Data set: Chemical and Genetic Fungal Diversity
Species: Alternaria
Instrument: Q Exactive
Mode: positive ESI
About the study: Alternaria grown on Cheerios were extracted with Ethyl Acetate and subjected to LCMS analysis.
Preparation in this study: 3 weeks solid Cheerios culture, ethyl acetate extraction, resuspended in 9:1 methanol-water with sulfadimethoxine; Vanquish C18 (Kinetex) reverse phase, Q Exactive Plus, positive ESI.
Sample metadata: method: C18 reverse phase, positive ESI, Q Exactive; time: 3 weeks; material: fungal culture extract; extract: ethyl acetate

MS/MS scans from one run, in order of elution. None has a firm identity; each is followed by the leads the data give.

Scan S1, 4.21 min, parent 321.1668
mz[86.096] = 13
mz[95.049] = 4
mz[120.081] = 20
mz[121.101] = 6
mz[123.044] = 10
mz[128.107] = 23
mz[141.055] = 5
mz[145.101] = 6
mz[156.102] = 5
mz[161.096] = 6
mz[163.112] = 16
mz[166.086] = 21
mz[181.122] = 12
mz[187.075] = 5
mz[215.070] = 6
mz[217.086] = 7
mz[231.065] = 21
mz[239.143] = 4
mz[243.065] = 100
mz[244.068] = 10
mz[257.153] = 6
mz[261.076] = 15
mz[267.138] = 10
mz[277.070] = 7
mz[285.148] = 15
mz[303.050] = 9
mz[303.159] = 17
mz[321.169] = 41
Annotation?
Likely metal adduct ion.

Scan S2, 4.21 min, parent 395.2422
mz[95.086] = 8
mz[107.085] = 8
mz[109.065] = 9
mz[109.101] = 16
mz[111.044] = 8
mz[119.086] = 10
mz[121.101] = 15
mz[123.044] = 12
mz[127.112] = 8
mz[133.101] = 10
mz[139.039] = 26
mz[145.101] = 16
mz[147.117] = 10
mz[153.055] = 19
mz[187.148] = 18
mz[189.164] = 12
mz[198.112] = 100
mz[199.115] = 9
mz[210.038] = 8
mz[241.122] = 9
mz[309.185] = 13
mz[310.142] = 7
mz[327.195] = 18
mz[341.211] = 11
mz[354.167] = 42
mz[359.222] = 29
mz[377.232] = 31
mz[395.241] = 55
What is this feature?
C22H35O6+; most likely C22H34O6 as [M+H]+. No structure assigned. This scan alone may not settle the call.
Peaks:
- 395.241 = C22H35O6+ precursor
- 377.232 = C22H33O5+ (loss of H2O)
- 359.222 = C22H31O4+ (loss of 2 H2O)
- 341.211 = C22H29O3+ (loss of 3 H2O)
- 327.195 = C21H27O3+ (loss of CH8O3)
- 309.185 = C21H25O2+ (loss of CH10O4)
- 189.164 = C14H21+
- 187.148 = C14H19+
- 153.055 = C8H9O3+
- 147.117 = C11H15+
- 145.101 = C11H13+
- 139.039 = C7H7O3+
- 133.101 = C10H13+
- 127.112 = C8H15O+
- 123.044 = C7H7O2+
- 121.101 = C9H13+
- 119.086 = C9H11+
- 111.044 = C6H7O2+
- 109.101 = C8H13+
- 109.065 = C7H9O+
- 107.085 = C8H11+
- 95.086 = C7H11+

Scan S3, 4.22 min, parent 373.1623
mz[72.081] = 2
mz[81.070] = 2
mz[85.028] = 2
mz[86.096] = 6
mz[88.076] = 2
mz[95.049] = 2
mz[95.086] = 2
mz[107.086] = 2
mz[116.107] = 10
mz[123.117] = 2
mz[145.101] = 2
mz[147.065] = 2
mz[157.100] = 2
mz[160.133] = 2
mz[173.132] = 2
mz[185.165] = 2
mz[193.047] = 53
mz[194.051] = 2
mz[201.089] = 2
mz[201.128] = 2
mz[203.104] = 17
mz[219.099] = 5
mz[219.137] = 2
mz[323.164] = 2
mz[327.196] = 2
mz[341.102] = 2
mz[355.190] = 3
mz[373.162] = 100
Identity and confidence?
Small ions: 116.107 C6H14NO+, 86.096 C5H12N+. No confident formula. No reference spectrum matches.

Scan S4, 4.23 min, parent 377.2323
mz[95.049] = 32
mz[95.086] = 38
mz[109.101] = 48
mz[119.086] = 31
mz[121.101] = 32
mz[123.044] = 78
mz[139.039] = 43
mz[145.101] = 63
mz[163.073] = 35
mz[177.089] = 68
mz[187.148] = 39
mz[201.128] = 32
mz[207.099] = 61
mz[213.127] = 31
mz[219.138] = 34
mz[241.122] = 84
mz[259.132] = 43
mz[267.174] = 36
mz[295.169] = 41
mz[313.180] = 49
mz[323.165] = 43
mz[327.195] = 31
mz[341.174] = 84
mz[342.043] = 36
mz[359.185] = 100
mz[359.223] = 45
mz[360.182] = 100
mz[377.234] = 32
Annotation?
C22H33O5+; most likely C22H32O5 as [M+H]+. No structure assigned.
Peaks:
- 377.234 = C22H33O5+ precursor
- 359.223 = C22H31O4+ (loss of H2O)
- 327.195 = C21H27O3+ (loss of CH6O2)
- 313.180 = C20H25O3+ (loss of C2H8O2)
- 295.169 = C20H23O2+ (loss of C2H10O3)
- 267.174 = C19H23O+
- 259.132 = C16H19O3+
- 219.138 = C14H19O2+
- 213.127 = C15H17O+
- 201.128 = C14H17O+
- 187.148 = C14H19+
- 145.101 = C11H13+
- 139.039 = C7H7O3+
- 123.044 = C7H7O2+
- 121.101 = C9H13+
- 119.086 = C9H11+
- 109.101 = C8H13+
- 95.086 = C7H11+
- 95.049 = C6H7O+

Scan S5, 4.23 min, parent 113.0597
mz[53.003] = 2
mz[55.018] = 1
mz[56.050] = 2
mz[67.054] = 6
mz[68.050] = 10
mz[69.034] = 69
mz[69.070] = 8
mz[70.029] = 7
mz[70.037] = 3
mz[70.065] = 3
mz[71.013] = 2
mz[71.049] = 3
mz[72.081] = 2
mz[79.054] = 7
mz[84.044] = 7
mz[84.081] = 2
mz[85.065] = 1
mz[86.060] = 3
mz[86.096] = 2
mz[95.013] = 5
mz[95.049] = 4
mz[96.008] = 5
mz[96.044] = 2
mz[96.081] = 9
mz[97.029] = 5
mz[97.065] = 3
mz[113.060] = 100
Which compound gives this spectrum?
Tentatively (Hydroxyethyl)methacrylate, C=C(C)C(=O)OCCO (C6H10O3, [M+H-H2O]+).
Candidates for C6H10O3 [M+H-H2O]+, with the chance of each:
- 65% (Hydroxyethyl)methacrylate, C=C(C)C(=O)OCCO
- 35% none of these
Peaks:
- 113.060 = C6H9O2+ precursor
- 97.029 = C5H5O2+ (loss of CH4)
- 95.049 = C6H7O+ (loss of H2O)
- 71.049 = C4H7O+ (loss of C2H2O)
- 69.070 = C5H9+ (loss of CO2)
- 69.034 = C4H5O+ (loss of C2H4O)
- 67.054 = C5H7+ (loss of CH2O2)

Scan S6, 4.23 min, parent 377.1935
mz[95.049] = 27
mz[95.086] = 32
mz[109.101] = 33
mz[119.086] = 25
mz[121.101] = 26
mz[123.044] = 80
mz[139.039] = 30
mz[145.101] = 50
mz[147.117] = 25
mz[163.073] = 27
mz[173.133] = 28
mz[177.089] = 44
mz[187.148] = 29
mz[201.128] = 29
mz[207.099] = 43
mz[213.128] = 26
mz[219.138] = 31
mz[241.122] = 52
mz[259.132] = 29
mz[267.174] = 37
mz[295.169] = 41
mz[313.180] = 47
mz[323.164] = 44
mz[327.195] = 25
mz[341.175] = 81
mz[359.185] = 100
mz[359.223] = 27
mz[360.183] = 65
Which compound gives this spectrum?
Small ions: 173.133 C13H17+, 147.117 C11H15+, 145.101 C11H13+, 139.039 C7H7O3+, 123.044 C7H7O2+, 121.101 C9H13+, 119.086 C9H11+, 109.101 C8H13+, 95.086 C7H11+, 95.049 C6H7O+. No confident formula. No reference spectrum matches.

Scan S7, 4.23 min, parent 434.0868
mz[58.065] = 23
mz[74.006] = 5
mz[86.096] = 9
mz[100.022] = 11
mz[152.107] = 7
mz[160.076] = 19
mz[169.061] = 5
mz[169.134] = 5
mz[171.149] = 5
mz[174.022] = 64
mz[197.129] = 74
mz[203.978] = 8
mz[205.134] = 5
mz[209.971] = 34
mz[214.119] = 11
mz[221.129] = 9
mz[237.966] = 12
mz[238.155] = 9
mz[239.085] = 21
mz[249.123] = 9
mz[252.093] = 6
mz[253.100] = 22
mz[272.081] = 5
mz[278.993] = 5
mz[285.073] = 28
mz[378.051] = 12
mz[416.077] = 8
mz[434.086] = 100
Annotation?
Precursor loses H2O to 416.077. Ranked ion formulas (unconfirmed): C15H20N3O10S+ (96% of fragment height). The first would be C15H19N3O10S as [M+H]+. Assuming C15H20N3O10S+: peaks explained: 416.077 C15H18N3O9S+, 285.073 C11H13N2O7+, 253.100 C12H17N2O2S+, 249.123 C13H17N2O3+, 239.085 C11H15N2O2S+, 238.155 C12H20N3O2+, 237.966 C5H4NO8S+, 221.129 C12H17N2O2+, 214.119 C9H16N3O3+, 209.971 C4H4NO7S+, 205.134 C12H17N2O+, 197.129 C10H17N2O2+, 174.022 C6H8NO3S+, 169.134 C9H17N2O+, 169.061 C7H9N2O3+, 160.076 C10H10NO+, 152.107 C9H14NO+, 100.022 C4H6NS+, 86.096 C5H12N+, 74.006 C2H4NS+, 58.065 C3H8N+. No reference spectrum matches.

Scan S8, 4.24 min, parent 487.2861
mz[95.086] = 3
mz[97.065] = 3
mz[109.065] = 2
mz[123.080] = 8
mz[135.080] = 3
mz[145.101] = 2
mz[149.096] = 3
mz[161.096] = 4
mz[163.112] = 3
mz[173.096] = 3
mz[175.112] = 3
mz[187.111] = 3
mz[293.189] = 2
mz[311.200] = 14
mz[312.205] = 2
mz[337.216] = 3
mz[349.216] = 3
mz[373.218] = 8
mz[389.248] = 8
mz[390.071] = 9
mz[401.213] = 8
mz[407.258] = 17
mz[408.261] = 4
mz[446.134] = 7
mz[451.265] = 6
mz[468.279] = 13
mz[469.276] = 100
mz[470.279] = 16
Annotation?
Precursor loses H2O to 469.276. Small ions: 123.080 C8H11O+. No confident formula. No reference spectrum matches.

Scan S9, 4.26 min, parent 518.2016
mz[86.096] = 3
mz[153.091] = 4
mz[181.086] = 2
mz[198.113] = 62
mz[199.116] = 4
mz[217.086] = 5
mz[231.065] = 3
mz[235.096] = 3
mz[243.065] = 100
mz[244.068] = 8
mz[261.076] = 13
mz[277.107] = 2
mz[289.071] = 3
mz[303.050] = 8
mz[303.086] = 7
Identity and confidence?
Ranked ion formulas (unconfirmed): C26H32NO10+ (86% of fragment height). Assuming C26H32NO10+: peaks explained: 303.086 C16H15O6+, 303.050 C15H11O7+, 261.076 C14H13O5+, 243.065 C14H11O4+, 217.086 C13H13O3+, 198.113 C10H16NO3+. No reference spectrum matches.

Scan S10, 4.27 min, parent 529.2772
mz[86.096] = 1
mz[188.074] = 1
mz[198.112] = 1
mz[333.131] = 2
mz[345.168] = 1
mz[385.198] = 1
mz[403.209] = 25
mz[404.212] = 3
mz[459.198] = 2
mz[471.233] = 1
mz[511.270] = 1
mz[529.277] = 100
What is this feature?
C28H42NaO8+; most likely C28H42O8 as [M+Na]+. No structure assigned.
Peaks:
- 529.277 = C28H42NaO8+ precursor
- 459.198 = C23H32NaO8+ (loss of C5H10)
- 403.209 = C21H32NaO6+
- 333.131 = C16H22NaO6+

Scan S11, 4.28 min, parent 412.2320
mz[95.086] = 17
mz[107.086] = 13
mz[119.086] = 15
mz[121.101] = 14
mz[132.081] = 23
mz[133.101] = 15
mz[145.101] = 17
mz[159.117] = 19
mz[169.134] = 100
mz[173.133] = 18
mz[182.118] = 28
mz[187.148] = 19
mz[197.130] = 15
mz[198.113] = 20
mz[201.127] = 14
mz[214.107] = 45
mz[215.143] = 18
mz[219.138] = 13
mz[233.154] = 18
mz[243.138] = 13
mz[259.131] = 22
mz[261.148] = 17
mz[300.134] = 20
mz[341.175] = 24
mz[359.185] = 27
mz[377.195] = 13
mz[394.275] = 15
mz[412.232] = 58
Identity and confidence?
The ion is C21H34NO7+. This scan alone may not settle the call.
Peaks:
- 412.232 = C21H34NO7+ precursor
- 377.195 = C21H29O6+ (loss of H2O + NH3)
- 359.185 = C21H27O5+ (loss of 2 H2O + NH3)
- 341.175 = C21H25O4+ (loss of H9NO3)
- 261.148 = C16H21O3+
- 233.154 = C15H21O2+
- 219.138 = C14H19O2+
- 215.143 = C15H19O+
- 214.107 = C10H16NO4+
- 201.127 = C14H17O+
- 198.113 = C10H16NO3+
- 187.148 = C14H19+
- 182.118 = C10H16NO2+
- 173.133 = C13H17+
- 159.117 = C12H15+
- 145.101 = C11H13+
- 133.101 = C10H13+
- 121.101 = C9H13+
- 119.086 = C9H11+
- 107.086 = C8H11+
- 95.086 = C7H11+

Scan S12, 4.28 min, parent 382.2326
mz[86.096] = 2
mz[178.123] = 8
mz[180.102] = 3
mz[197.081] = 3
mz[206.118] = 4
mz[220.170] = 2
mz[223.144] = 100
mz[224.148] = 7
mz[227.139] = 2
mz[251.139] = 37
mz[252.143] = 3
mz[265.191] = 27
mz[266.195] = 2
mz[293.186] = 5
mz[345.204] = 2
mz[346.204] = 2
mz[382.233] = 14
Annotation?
Ranked ion formulas (unconfirmed): C19H32N3O5+ (83% of fragment height). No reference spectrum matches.

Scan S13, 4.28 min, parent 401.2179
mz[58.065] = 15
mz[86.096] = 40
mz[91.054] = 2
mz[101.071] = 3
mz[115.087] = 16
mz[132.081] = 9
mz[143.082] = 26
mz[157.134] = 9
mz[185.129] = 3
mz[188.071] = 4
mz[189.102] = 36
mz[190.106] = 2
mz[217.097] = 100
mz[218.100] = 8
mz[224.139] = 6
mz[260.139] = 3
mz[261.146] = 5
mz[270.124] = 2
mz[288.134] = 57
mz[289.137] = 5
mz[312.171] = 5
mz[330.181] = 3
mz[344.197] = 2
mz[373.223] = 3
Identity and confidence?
[M+H]+ of C21H28N4O4; a weak lead is CC(C)CC1NC(=O)C(C)NC(=O)CNC(=O)C(=Cc2ccccc2)N(C)C1=O or something close to it. Class: Carboxylic acids and derivatives.
Candidates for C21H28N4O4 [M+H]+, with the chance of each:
- 22% CC(C)CC1NC(=O)C(C)NC(=O)CNC(=O)C(=Cc2ccccc2)N(C)C1=O
- 3% CCC(C)C1NC(=O)C(C)NC(=O)CNC(=O)C(=Cc2ccccc2)N(C)C1=O (in silico)
- 75% none of these
Peaks:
- 312.171 = C18H22N3O2+ (loss of C3H7NO2)
- 288.134 = C15H18N3O3+
- 224.139 = C11H18N3O2+
- 217.097 = C12H13N2O2+
- 189.102 = C11H13N2O+
- 188.071 = C11H10NO2+
- 157.134 = C8H17N2O+
- 143.082 = C6H11N2O2+
- 132.081 = C9H10N+
- 115.087 = C5H11N2O+
- 86.096 = C5H12N+
- 58.065 = C3H8N+

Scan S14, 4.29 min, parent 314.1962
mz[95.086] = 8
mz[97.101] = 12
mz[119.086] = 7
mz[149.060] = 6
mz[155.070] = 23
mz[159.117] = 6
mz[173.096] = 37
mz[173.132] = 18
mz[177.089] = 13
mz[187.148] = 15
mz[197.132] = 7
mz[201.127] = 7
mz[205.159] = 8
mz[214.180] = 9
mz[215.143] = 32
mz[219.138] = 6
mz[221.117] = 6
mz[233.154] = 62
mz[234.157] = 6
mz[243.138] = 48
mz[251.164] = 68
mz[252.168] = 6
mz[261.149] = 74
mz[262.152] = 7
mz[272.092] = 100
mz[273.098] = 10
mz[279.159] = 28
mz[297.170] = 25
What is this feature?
C16H28NO5+; most likely C16H24O5 as [M+NH4]+. No structure assigned.
Peaks:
- 297.170 = C16H25O5+ (loss of NH3)
- 279.159 = C16H23O4+ (loss of H2O + NH3)
- 261.149 = C16H21O3+ (loss of 2 H2O + NH3)
- 251.164 = C15H23O3+ (loss of CH5NO2)
- 243.138 = C16H19O2+ (loss of H9NO3)
- 233.154 = C15H21O2+ (loss of CH7NO3)
- 221.117 = C13H17O3+ (loss of C3H11NO2)
- 219.138 = C14H19O2+ (loss of C2H9NO3)
- 215.143 = C15H19O+ (loss of CH9NO4)
- 214.180 = C12H24NO2+
- 205.159 = C14H21O+
- 201.127 = C14H17O+
- 197.132 = C15H17+
- 187.148 = C14H19+
- 173.132 = C13H17+
- 159.117 = C12H15+
- 155.070 = C8H11O3+
- 149.060 = C9H9O2+
- 119.086 = C9H11+
- 97.101 = C7H13+
- 95.086 = C7H11+

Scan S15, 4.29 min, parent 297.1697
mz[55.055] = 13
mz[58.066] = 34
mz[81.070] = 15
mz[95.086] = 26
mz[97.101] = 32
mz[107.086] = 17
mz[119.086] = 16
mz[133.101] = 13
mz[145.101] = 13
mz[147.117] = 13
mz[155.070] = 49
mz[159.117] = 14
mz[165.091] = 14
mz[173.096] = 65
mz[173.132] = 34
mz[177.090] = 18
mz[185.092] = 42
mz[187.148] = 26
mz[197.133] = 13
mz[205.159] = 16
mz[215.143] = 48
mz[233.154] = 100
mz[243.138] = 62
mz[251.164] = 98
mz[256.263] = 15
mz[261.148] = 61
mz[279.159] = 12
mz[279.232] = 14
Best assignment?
C16H25O5+; most likely C16H24O5 as [M+H]+. No structure assigned.
Peaks:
- 279.159 = C16H23O4+ (loss of H2O)
- 261.148 = C16H21O3+ (loss of 2 H2O)
- 251.164 = C15H23O3+ (loss of CH2O2)
- 243.138 = C16H19O2+ (loss of 3 H2O)
- 233.154 = C15H21O2+ (loss of CH2O2 + H2O)
- 215.143 = C15H19O+ (loss of CH6O4)
- 205.159 = C14H21O+ (loss of C2H4O4)
- 197.133 = C15H17+
- 187.148 = C14H19+
- 173.132 = C13H17+
- 165.091 = C10H13O2+
- 159.117 = C12H15+
- 155.070 = C8H11O3+
- 147.117 = C11H15+
- 145.101 = C11H13+
- 133.101 = C10H13+
- 119.086 = C9H11+
- 107.086 = C8H11+
- 97.101 = C7H13+
- 95.086 = C7H11+
- 81.070 = C6H9+
- 55.055 = C4H7+

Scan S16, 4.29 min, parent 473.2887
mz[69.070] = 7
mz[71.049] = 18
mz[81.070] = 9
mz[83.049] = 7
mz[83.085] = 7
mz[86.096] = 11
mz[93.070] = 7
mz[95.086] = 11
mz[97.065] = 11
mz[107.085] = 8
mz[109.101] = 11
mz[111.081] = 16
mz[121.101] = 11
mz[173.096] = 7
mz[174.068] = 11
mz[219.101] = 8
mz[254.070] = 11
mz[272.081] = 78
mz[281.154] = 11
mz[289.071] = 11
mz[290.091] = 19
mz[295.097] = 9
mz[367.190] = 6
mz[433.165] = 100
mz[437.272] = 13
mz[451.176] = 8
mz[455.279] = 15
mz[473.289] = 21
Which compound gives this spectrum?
Precursor loses H2O to 455.279. Small ions: 121.101 C9H13+, 111.081 C7H11O+, 109.101 C8H13+, 107.085 C8H11+, 97.065 C6H9O+, 95.086 C7H11+, 93.070 C7H9+, 86.096 C5H12N+, 83.085 C6H11+, 83.049 C5H7O+, 81.070 C6H9+, 71.049 C4H7O+, 69.070 C5H9+. No confident formula. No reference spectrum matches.

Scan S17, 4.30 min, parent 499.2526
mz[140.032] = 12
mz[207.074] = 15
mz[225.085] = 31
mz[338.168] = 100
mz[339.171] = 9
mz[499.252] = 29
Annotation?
Tentative composition C24H36N4NaO6+.
Peaks:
- 499.252 = C24H36N4NaO6+ precursor
- 338.168 = C14H25N3NaO5+
- 225.085 = C8H14N2NaO4+
- 207.074 = C8H12N2NaO3+
- 140.032 = C4H7NNaO3+

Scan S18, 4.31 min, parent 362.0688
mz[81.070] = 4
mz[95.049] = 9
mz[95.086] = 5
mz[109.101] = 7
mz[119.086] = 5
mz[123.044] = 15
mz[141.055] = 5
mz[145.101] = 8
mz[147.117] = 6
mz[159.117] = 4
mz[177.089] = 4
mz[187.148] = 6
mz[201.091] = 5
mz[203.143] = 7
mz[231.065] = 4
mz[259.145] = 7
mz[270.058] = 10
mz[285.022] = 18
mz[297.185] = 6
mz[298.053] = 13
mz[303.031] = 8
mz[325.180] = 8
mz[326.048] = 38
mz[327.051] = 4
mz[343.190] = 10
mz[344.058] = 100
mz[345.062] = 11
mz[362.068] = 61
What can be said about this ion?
C17H16NO6S+; most likely C17H15NO6S as [M+H]+. No structure assigned. This scan alone may not settle the call.
Peaks:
- 362.068 = C17H16NO6S+ precursor
- 344.058 = C17H14NO5S+ (loss of H2O)
- 326.048 = C17H12NO4S+ (loss of 2 H2O)
- 298.053 = C16H12NO3S+ (loss of CH2O2 + H2O)
- 285.022 = C15H9O4S+ (loss of C2H7NO2)
- 270.058 = C15H12NO2S+ (loss of C2H4O4)
- 231.065 = C13H11O4+
- 201.091 = C13H13O2+
- 145.101 = C11H13+
- 141.055 = C7H9O3+
- 123.044 = C7H7O2+
- 119.086 = C9H11+
- 95.086 = C7H11+
- 95.049 = C6H7O+
- 81.070 = C6H9+

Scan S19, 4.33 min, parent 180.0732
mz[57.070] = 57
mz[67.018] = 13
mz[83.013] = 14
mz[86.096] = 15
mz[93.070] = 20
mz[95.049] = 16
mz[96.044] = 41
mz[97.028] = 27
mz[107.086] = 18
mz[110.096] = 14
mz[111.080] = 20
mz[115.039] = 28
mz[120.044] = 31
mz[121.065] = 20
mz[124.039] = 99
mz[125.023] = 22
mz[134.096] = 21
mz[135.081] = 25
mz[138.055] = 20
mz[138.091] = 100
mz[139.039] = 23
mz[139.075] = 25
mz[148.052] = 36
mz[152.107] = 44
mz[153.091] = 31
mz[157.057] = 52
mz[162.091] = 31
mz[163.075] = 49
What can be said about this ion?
Small ions: 134.096 C9H12N+, 107.086 C8H11+, 97.028 C5H5O2+, 96.044 C5H6NO+, 83.013 C4H3O2+, 67.018 C4H3O+, 57.070 C4H9+. No confident formula. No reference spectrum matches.
